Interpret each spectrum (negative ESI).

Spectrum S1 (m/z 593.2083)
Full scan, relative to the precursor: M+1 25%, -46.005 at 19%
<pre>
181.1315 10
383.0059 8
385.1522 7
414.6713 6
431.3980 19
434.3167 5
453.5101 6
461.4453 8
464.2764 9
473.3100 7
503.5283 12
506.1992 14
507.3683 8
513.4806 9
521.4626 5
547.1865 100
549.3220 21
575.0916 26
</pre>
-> Tentative composition C25H37O16-. Some main peaks are unassigned, so the spectrum may be mixed. RT = 34.8 min Collision energy 35.

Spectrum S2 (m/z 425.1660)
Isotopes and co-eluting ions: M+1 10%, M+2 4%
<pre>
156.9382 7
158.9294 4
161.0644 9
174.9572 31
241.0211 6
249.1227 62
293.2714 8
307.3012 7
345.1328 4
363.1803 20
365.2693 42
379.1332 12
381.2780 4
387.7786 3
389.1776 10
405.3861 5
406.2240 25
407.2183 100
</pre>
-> Tentative composition C17H29O12-. A better scan would help confirm this. Some main peaks are unassigned, so the spectrum may be mixed. RT = 35.1 min Collision energy 35.

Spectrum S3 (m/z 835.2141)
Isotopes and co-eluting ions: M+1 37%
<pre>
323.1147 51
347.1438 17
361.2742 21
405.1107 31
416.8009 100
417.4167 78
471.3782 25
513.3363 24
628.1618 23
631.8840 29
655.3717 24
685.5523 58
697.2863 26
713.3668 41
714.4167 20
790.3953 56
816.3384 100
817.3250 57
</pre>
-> Tentative composition C34H43O24-. Some main peaks are unassigned, so the spectrum may be mixed. RT = 34.8 min Collision energy 35.

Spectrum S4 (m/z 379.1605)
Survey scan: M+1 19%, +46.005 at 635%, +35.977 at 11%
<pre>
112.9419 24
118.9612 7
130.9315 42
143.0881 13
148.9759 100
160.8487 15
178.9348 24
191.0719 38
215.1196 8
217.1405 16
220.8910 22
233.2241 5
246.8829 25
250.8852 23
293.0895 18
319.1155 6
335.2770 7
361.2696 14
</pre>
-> Tentative composition C16H27O10-. This ion alone may not settle the call. Some main peaks are unassigned, so the spectrum may be mixed. RT = 35.5 min Collision energy 35.

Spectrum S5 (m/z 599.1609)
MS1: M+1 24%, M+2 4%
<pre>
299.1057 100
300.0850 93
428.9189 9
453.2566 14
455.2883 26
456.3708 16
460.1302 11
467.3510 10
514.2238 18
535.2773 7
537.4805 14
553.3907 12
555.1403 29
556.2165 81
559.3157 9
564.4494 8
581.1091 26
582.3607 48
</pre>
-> Tentative composition C26H31O16-. A better scan would help confirm this. Some main peaks are unassigned, so the spectrum may be mixed. RT = 34.6 min Collision energy 35.

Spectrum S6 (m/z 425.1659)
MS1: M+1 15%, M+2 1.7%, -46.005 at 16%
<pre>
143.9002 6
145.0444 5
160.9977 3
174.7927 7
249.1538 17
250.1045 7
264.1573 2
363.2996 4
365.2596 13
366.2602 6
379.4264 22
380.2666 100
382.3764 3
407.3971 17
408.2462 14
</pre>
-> Tentative composition C17H29O12-. A better scan would help confirm this. Some main peaks are unassigned, so the spectrum may be mixed. RT = 35.5 min Collision energy 35.

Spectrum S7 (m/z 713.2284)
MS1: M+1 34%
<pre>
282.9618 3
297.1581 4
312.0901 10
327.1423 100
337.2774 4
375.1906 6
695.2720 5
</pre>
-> Formula candidates: C26H42N4O17P- 0.50. The first would be C26H43N4O17P as [M-H]-. If C26H42N4O17P-: fragment formulas: 375.1906 C13H32N2O8P-, 327.1423 C11H23N2O9-. RT = 35.2 min Collision energy 35.

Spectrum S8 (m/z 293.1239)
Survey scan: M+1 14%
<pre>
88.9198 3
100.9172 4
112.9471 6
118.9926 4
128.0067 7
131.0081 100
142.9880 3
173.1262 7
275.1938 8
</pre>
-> The ion is C12H21O8-. A better scan would help confirm this. Some main peaks are unassigned, so the spectrum may be mixed. RT = 35.4 min Collision energy 35.

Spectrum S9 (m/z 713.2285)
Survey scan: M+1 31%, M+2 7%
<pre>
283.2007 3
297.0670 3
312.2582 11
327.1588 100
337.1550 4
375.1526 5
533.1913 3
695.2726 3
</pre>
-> Unassigned. RT = 35.2 min Collision energy 35.

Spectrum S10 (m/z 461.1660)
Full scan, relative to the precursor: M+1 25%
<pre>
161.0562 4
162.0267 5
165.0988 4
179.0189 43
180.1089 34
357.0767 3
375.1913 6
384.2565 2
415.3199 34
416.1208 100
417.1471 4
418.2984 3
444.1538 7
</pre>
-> Tentative composition C20H29O12-. A better scan would help confirm this. Some main peaks are unassigned, so the spectrum may be mixed. RT = 35.6 min Collision energy 35.

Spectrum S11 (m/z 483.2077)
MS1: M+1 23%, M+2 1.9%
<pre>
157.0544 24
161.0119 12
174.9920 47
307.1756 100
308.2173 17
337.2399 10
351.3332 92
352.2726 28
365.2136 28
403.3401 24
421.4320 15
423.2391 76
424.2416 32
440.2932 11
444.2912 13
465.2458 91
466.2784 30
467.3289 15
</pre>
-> Tentative composition C20H35O13-. Some main peaks are unassigned, so the spectrum may be mixed. RT = 35.7 min Collision energy 35.

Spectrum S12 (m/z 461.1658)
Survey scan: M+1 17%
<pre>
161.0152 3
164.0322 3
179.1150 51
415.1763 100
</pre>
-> Tentative composition C20H29O12-. A better scan would help confirm this. Some main peaks are unassigned, so the spectrum may be mixed. RT = 35.4 min Collision energy 35.

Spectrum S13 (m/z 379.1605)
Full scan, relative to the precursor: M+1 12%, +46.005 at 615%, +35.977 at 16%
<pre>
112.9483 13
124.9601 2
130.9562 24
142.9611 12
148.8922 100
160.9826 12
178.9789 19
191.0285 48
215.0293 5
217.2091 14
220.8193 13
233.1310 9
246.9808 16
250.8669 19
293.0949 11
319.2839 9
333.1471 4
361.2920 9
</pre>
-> Tentative composition C16H27O10-. This ion alone may not settle the call. Some main peaks are unassigned, so the spectrum may be mixed. RT = 35.5 min Collision energy 35.

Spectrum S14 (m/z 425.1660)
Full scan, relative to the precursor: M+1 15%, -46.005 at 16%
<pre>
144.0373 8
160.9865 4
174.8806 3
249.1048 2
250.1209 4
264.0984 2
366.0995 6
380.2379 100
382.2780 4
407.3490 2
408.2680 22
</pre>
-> Tentative composition C17H29O12-. A better scan would help confirm this. Some main peaks are unassigned, so the spectrum may be mixed. RT = 35.5 min Collision energy 35.

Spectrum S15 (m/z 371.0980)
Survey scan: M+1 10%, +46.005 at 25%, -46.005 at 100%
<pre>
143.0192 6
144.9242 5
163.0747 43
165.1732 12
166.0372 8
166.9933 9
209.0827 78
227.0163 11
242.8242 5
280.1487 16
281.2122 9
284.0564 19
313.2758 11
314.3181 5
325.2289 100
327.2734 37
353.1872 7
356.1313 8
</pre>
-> Tentative composition C16H19O10-. This ion alone may not settle the call. Some main peaks are unassigned, so the spectrum may be mixed. RT = 35.8 min Collision energy 35.

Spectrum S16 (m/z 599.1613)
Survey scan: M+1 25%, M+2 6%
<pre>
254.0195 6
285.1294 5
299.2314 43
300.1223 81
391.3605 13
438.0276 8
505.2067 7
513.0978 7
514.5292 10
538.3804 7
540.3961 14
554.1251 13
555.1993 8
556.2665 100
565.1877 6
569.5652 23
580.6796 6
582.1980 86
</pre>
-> Tentative composition C26H31O16-. Some main peaks are unassigned, so the spectrum may be mixed. RT = 34.6 min Collision energy 35.

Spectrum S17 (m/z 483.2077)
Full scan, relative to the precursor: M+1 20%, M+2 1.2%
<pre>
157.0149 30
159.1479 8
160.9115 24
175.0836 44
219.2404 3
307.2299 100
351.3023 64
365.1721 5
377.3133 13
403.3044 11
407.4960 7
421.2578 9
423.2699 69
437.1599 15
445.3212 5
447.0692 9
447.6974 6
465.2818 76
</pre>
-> Tentative composition C20H35O13-. A better scan would help confirm this. Some main peaks are unassigned, so the spectrum may be mixed. RT = 35.8 min Collision energy 35.

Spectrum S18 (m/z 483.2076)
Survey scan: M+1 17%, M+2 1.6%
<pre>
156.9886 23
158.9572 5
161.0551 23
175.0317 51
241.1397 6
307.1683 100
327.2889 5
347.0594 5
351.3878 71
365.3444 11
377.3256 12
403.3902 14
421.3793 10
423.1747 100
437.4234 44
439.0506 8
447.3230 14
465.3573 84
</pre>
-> Tentative composition C20H35O13-. A better scan would help confirm this. Some main peaks are unassigned, so the spectrum may be mixed. RT = 35.8 min Collision energy 35.

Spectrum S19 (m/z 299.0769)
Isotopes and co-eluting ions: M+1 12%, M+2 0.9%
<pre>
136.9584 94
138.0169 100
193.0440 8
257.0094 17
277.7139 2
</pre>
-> Tentative composition C13H15O8-. May be an in-source fragment. Some main peaks are unassigned, so the spectrum may be mixed. RT = 34.6 min Collision energy 35.

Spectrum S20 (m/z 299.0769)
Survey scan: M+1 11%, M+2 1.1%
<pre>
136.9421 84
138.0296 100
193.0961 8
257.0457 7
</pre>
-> Tentative composition C13H15O8-. May be an in-source fragment. Some main peaks are unassigned, so the spectrum may be mixed. RT = 34.6 min Collision energy 35.

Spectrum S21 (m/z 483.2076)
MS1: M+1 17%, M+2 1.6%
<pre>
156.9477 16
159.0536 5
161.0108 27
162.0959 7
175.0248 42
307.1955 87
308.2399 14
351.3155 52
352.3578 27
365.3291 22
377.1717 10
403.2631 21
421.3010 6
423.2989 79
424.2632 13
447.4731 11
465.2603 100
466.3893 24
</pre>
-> Tentative composition C20H35O13-. A better scan would help confirm this. Some main peaks are unassigned, so the spectrum may be mixed. RT = 35.8 min Collision energy 35.

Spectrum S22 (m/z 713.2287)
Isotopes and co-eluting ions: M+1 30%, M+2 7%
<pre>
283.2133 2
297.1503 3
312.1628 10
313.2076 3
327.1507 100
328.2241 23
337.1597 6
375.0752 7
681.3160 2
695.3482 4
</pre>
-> Formula candidates: C37H37N4O9S- 0.10. RT = 35.2 min Collision energy 35.

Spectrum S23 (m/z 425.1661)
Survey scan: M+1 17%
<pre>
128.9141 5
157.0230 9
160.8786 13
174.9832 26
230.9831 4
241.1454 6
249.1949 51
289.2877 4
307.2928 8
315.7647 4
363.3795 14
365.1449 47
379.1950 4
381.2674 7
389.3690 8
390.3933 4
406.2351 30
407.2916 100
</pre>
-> Tentative composition C17H29O12-. Some main peaks are unassigned, so the spectrum may be mixed. RT = 35.1 min Collision energy 35.

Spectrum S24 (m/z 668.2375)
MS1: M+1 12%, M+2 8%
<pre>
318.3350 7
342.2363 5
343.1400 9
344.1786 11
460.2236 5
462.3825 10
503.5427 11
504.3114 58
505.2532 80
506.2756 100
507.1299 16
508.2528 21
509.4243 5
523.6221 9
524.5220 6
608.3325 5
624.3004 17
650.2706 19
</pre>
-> Formula candidates: C31H44NO11P2- 0.31. RT = 35.2 min Collision energy 35.

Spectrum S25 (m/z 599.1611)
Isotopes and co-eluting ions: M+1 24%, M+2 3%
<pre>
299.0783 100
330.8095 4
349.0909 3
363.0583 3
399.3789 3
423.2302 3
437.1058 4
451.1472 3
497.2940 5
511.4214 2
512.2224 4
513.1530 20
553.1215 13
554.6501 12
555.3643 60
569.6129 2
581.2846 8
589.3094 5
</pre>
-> Tentative composition C26H31O16-. RT = 34.6 min Collision energy 35.
Peaks:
299.0783 = C13H15O8-
553.1215 = C24H25O15- (C2H6O lost)

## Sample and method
Listed for the study as a whole: Petroselinum crispum, blank sample
Instrument: LTQ-FT (Thermo Fisher Scientific)
This injection: tissue: root; treatment: cultivation shelf grown; cultivar: Paramount; organism: Petroselinum crispum
Data set: LC-MS analysis of parsley
Accession: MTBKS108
